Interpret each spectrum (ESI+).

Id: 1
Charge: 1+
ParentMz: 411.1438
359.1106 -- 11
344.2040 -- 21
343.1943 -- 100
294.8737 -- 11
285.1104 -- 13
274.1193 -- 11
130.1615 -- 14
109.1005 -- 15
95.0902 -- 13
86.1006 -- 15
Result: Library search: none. No confident formula. Low-mass fragments fit 109.1005 C8H13+. Eluted at 280 s.

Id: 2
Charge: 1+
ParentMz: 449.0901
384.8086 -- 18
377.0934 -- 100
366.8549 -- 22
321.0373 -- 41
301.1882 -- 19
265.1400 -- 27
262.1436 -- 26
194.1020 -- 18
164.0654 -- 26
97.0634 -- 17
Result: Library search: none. No confident formula. Eluted at 290 s.

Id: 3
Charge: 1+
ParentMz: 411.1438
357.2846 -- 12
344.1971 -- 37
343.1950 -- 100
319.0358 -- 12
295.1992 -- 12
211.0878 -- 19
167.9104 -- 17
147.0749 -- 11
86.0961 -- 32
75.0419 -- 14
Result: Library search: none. No confident formula. Low-mass fragments fit 86.0961 C5H12N+. Commonly read as 86.0961 (leucine or isoleucine immonium), though other structures fit. Eluted at 291 s.

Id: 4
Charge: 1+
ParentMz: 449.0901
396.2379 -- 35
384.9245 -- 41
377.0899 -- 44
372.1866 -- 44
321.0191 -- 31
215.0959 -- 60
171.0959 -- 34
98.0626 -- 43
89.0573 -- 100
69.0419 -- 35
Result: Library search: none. No confident formula. Eluted at 293 s.

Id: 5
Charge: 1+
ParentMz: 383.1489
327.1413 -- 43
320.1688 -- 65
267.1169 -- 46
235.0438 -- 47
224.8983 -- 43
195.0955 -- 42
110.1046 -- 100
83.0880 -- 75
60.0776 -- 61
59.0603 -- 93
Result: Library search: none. No confident formula. Low-mass fragments fit 59.0603 C2H7N2+. Eluted at 296 s.

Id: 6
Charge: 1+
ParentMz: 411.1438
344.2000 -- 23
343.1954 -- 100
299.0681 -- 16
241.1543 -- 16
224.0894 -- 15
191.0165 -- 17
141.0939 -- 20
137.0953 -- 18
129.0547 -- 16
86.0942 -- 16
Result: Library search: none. No confident formula. Low-mass fragments fit 129.0547 C6H9O3+. Eluted at 298 s.

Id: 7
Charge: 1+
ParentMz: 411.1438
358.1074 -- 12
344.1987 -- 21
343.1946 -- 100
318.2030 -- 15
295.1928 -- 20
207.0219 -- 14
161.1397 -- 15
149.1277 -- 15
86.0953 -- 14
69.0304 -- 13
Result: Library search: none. No confident formula. Low-mass fragments fit 161.1397 C6H17N4O+, 149.1277 C6H17N2O2+, 86.0953 C5H12N+. Eluted at 301 s.

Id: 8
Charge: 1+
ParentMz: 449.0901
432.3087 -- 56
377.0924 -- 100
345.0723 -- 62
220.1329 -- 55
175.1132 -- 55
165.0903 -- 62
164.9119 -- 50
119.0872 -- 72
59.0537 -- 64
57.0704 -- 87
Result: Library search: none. No confident formula. Low-mass fragments fit 57.0704 C4H9+. Eluted at 304 s.

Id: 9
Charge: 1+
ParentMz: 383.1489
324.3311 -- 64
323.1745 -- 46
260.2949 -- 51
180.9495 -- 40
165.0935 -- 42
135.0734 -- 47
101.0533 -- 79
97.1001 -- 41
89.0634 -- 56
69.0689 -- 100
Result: Assigned ions: 97.1001 C7H13+, 69.0689 C5H9+. Ion formula probably C22H23O6+. Some main peaks are unassigned, so the spectrum may be mixed. Eluted at 306 s.

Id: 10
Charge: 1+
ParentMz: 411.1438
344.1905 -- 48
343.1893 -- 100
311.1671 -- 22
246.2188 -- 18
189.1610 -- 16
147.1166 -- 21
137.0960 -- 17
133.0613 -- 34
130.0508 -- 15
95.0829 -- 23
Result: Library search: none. No confident formula. Low-mass fragments fit 147.1166 C11H15+, 137.0960 C9H13O+. Eluted at 308 s.

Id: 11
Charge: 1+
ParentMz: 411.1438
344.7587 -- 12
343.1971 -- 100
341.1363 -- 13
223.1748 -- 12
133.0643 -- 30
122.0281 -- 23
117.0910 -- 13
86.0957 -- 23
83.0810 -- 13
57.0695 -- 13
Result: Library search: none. No confident formula. Low-mass fragments fit 117.0910 C6H13O2+, 86.0957 C5H12N+, 57.0695 C4H9+. Commonly read as 86.0957 (leucine or isoleucine immonium), though other structures fit. Eluted at 312 s.

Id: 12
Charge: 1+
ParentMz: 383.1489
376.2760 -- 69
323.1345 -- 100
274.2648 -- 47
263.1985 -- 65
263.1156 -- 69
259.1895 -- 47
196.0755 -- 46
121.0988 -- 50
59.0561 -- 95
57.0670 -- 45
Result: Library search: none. No confident formula. Eluted at 313 s.

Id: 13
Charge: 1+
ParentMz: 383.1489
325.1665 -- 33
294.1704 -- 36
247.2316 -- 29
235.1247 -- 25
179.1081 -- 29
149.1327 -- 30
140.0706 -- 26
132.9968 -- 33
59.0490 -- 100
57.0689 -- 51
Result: Main product ions: 149.1327 C11H17+, 59.0490 C3H7O+, 57.0689 C4H9+. Ion formula probably C22H23O6+. Eluted at 317 s.

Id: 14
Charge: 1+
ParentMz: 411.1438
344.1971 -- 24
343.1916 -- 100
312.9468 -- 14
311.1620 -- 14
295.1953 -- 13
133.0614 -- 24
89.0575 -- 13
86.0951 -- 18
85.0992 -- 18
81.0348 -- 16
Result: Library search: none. No confident formula. Eluted at 319 s.

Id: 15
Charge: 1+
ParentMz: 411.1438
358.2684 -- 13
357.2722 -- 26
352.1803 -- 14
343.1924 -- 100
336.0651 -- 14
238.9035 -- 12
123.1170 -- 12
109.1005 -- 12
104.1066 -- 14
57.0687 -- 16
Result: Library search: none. No confident formula. Low-mass fragments fit 123.1170 C9H15+, 109.1005 C8H13+, 104.1066 C5H14NO+. Eluted at 322 s.

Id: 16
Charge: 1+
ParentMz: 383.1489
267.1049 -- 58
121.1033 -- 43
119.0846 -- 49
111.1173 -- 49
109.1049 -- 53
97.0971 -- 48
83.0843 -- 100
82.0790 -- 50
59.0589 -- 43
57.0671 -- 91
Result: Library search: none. No confident formula. Low-mass fragments fit 119.0846 C9H11+, 111.1173 C8H15+. Eluted at 324 s.

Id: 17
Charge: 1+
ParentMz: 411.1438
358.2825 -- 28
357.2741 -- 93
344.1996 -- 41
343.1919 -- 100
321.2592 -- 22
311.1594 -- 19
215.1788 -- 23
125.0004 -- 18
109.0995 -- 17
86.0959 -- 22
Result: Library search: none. No confident formula. Low-mass fragments fit 86.0959 C5H12N+. Commonly read as 86.0959 (leucine or isoleucine immonium), though other structures fit. Eluted at 326 s.

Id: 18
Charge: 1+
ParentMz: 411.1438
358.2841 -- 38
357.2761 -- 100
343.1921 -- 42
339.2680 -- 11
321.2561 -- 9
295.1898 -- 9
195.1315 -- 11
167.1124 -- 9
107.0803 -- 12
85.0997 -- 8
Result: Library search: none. No confident formula. Low-mass fragments fit 107.0803 C3H11N2O2+. Eluted at 329 s.

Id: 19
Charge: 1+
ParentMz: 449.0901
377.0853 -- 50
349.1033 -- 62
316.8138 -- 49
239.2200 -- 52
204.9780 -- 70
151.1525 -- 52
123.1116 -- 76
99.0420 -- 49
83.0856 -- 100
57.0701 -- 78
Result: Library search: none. No confident formula. Low-mass fragments fit 83.0856 C6H11+, 57.0701 C4H9+. Eluted at 335 s.

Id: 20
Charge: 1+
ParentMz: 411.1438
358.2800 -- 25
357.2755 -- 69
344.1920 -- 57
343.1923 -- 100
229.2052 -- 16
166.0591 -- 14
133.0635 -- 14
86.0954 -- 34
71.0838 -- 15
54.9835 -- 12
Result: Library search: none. No confident formula. Low-mass fragments fit 86.0954 C5H12N+. Commonly read as 86.0954 (leucine or isoleucine immonium), though other structures fit. Eluted at 336 s.

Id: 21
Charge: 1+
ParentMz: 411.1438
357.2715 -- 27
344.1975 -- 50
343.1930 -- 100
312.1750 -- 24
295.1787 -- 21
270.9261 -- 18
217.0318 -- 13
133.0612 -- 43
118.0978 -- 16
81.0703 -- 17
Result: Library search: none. No confident formula. Low-mass fragments fit 118.0978 C4H12N3O+, 81.0703 C6H9+. Eluted at 340 s.

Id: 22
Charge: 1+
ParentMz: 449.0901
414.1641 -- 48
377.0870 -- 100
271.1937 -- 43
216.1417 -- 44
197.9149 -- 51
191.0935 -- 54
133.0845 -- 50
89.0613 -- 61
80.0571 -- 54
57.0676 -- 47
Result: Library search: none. No confident formula. Eluted at 343 s.

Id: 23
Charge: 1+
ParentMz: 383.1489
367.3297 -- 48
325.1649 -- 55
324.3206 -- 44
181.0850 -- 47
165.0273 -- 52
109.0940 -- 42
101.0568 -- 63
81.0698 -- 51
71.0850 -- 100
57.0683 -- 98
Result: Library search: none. No confident formula. Low-mass fragments fit 81.0698 C6H9+, 71.0850 C5H11+. Eluted at 345 s.

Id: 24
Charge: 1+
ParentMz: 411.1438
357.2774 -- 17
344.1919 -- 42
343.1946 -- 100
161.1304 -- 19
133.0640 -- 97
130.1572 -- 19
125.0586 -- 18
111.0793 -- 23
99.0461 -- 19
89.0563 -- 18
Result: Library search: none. No confident formula. Eluted at 347 s.

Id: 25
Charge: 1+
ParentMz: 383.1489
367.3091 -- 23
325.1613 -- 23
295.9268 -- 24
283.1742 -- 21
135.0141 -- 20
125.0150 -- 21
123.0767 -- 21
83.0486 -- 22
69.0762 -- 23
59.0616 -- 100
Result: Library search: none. No confident formula. Eluted at 352 s.

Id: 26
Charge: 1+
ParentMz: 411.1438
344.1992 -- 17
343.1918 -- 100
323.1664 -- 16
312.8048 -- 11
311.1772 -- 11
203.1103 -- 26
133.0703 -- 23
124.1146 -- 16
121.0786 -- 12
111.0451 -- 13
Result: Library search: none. No confident formula. Eluted at 354 s.

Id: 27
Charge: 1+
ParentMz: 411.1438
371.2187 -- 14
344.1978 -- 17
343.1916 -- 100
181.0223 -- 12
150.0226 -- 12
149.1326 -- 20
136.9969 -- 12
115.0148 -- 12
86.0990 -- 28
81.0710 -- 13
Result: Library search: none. No confident formula. Low-mass fragments fit 149.1326 C11H17+. Eluted at 361 s.

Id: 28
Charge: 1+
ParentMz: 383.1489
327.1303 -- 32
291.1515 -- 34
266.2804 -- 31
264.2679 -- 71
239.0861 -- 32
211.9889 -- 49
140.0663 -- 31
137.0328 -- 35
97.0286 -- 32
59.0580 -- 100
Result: Peaks explained: 239.0861 C19H11+, 97.0286 C5H5O2+. Ion formula probably C22H23O6+. Some main peaks are unassigned, so the spectrum may be mixed. Eluted at 363 s.

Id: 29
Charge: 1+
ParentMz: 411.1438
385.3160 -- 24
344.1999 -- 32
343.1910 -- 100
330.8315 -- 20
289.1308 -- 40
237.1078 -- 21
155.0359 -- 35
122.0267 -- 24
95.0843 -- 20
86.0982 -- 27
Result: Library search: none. No confident formula. Eluted at 365 s.

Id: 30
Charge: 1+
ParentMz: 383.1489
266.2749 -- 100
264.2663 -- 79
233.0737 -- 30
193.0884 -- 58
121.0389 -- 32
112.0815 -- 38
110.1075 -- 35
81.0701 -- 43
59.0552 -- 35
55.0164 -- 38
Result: Ion formula probably C22H23O6+. Some main peaks are unassigned, so the spectrum may be mixed. Eluted at 366 s.

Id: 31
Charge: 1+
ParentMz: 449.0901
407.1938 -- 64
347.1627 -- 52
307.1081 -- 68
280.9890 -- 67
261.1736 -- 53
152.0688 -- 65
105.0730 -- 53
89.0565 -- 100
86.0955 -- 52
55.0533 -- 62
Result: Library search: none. No confident formula. Low-mass fragments fit 86.0955 C5H12N+, 55.0533 C4H7+. Eluted at 367 s.

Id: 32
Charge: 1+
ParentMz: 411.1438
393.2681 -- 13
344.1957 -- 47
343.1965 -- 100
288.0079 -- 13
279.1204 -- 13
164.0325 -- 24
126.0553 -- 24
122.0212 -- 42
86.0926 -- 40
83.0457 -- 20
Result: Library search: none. No confident formula. Low-mass fragments fit 126.0553 C6H8NO2+. Eluted at 368 s.

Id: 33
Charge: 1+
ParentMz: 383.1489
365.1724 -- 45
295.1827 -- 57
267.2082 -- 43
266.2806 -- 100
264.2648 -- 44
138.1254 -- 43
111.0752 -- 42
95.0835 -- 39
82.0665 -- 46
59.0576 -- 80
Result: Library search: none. No confident formula. Eluted at 370 s.

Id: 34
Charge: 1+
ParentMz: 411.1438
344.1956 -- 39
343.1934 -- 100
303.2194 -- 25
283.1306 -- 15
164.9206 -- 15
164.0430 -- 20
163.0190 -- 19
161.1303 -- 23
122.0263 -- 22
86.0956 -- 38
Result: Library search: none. No confident formula. Low-mass fragments fit 86.0956 C5H12N+. Eluted at 372 s.

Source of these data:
Species: Homo sapiens
Acquired on: 6520 Quadrupole Time-of-Flight LC/MS
Preparation in this study: Curcumin incubated with human liver microsomes in vitro; analysed by LC-QTOF MS on an Agilent 6520.
Study design: In vitro metabolism of curcumin by human liver microsomes, analysed by LC-MS to detect curcumin metabolites.
Setting: in vitro incubation
Treatment: curcumin
Material: human liver microsomes
Data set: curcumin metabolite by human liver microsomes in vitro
Keywords: curcumin, metabolite
